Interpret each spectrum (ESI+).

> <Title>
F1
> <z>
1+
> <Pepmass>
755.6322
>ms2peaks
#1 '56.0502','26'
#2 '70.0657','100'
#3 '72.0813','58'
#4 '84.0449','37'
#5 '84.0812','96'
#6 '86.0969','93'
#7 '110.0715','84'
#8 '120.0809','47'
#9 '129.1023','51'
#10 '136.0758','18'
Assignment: Fragments with one fitting formula: 120.0809 C8H10N+, 110.0715 C5H8N3+, 86.0969 C5H12N+, 84.0812 C5H10N+, 84.0449 C4H6NO+, 72.0813 C4H10N+, 70.0657 C4H8N+, 56.0502 C3H6N+. Possible markers: 120.0809 (phenylalanine immonium), 110.0715 (histidine immonium), 86.0969 (leucine or isoleucine immonium). RT 6.0 min.

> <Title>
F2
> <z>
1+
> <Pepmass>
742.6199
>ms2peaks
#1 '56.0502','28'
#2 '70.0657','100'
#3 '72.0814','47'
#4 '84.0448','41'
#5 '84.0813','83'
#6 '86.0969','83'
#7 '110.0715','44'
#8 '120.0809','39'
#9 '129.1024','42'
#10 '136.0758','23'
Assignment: Fragments with one fitting formula: 120.0809 C8H10N+, 86.0969 C5H12N+, 84.0813 C5H10N+, 84.0448 C4H6NO+, 72.0814 C4H10N+, 70.0657 C4H8N+, 56.0502 C3H6N+. Possible markers: 120.0809 (phenylalanine immonium), 84.0813 (lysine or pipecolate immonium), 84.0448 (glutamate or glutamine fragment). RT 5.9 min.

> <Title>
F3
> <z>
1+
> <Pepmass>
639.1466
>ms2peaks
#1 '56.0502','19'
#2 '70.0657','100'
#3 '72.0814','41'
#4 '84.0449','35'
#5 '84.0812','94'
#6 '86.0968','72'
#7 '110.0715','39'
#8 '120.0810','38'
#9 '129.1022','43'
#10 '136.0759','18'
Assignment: Formula candidates: C18H31N4O21+ (100% of fragment height). Fragments with one fitting formula: 120.0810 C8H10N+, 110.0715 C5H8N3+, 86.0968 C5H12N+, 84.0812 C5H10N+, 84.0449 C4H6NO+, 72.0814 C4H10N+, 70.0657 C4H8N+, 56.0502 C3H6N+. Possible markers: 120.0810 (phenylalanine immonium), 110.0715 (histidine immonium), 86.0968 (leucine or isoleucine immonium). RT 6.0 min.

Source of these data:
Source: Golden Syrian hamster
Mass spectrometer: Q Exactive Plus
Material: gut
Method: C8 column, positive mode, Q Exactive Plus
Health: infected with Leishmania donovani
Treatment: no antibiotics
Title: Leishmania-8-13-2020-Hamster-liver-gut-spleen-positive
